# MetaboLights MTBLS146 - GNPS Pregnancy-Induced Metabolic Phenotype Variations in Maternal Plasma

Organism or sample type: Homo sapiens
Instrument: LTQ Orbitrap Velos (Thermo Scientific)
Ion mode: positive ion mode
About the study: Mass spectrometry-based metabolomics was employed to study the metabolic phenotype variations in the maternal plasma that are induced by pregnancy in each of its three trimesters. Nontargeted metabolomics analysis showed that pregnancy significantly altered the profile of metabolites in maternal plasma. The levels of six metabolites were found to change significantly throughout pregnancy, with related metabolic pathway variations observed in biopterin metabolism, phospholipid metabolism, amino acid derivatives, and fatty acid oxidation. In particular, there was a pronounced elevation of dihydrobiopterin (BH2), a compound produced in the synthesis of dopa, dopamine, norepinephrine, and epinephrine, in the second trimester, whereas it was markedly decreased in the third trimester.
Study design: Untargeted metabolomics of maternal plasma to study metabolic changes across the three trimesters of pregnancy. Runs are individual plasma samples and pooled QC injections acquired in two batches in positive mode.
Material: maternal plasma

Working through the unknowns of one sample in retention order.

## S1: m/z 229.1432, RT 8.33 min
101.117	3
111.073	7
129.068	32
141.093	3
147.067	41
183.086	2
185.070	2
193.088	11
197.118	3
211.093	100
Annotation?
Tentative composition C12H21O4+. A better scan would help confirm this. Some main peaks are unassigned, so the spectrum may be mixed.

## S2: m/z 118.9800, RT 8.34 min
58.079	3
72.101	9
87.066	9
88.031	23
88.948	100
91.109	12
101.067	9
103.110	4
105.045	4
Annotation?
Reads as inorganic or metal-containing ion. A better scan would help confirm this. Confidence 0.78.

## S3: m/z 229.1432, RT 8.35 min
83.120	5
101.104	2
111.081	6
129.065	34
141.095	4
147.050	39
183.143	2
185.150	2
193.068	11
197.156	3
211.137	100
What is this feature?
Tentative composition C12H21O4+. A better scan would help confirm this.

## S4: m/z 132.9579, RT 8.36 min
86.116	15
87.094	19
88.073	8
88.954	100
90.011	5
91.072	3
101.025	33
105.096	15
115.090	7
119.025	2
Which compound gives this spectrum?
Reads as inorganic or metal-containing ion. A better scan would help confirm this. Confidence 0.59.

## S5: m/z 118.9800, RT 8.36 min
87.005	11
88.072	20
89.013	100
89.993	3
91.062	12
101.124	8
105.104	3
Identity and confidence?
Reads as inorganic or metal-containing ion. A better scan would help confirm this. Confidence 0.78.

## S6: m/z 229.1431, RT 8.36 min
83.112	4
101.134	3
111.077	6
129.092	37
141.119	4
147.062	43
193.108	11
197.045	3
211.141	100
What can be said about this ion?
Tentative composition C12H21O4+. A better scan would help confirm this. Some main peaks are unassigned, so the spectrum may be mixed.

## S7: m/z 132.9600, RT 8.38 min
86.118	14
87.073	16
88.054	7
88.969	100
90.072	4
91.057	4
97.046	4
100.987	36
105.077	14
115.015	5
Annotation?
Reads as inorganic or metal-containing ion. A better scan would help confirm this. Confidence 0.78.

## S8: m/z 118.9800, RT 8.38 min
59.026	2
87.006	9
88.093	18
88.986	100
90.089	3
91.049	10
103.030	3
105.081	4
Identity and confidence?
Reads as inorganic or metal-containing ion. A better scan would help confirm this. Confidence 0.78.

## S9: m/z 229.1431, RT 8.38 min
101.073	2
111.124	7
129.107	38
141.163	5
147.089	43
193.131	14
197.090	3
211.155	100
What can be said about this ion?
Tentative composition C12H21O4+. A better scan would help confirm this. Some main peaks are unassigned, so the spectrum may be mixed.

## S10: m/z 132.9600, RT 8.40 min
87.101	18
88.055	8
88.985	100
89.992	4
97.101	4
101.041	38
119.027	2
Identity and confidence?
Reads as inorganic or metal-containing ion. A better scan would help confirm this. Confidence 0.78.

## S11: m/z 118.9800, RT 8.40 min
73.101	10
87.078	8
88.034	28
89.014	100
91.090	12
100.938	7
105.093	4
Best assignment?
Reads as inorganic or metal-containing ion. A better scan would help confirm this. Confidence 0.78.

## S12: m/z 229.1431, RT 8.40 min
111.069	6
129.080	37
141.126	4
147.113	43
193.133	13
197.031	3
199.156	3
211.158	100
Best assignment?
Tentative composition C12H21O4+. A better scan would help confirm this. Some main peaks are unassigned, so the spectrum may be mixed.

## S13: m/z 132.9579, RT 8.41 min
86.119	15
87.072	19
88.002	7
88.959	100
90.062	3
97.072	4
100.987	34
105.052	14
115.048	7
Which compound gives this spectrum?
Reads as inorganic or metal-containing ion. A better scan would help confirm this. Confidence 0.55.

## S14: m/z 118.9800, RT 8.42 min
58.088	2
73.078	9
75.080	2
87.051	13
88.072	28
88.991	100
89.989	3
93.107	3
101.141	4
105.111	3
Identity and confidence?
Reads as inorganic or metal-containing ion. A better scan would help confirm this. Confidence 0.78.

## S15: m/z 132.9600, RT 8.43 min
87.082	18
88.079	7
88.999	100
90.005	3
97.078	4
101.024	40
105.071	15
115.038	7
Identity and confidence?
Reads as inorganic or metal-containing ion. A better scan would help confirm this. Confidence 0.78.

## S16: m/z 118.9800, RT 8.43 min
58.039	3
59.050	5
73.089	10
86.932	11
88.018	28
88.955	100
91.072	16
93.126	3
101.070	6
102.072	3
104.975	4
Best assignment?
Reads as inorganic or metal-containing ion. Confidence 0.80.

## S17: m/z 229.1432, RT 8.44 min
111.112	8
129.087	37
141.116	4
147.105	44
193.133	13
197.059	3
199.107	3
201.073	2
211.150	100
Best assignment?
Tentative composition C12H21O4+. A better scan would help confirm this. Some main peaks are unassigned, so the spectrum may be mixed.

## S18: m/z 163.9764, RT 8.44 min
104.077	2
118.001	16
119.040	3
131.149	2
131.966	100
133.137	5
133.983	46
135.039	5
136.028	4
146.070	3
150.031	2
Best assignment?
Reads as inorganic or metal-containing ion. A better scan would help confirm this. Confidence 0.72.

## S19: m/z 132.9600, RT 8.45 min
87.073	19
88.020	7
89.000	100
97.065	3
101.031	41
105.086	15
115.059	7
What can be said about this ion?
Reads as inorganic or metal-containing ion. A better scan would help confirm this. Confidence 0.78.
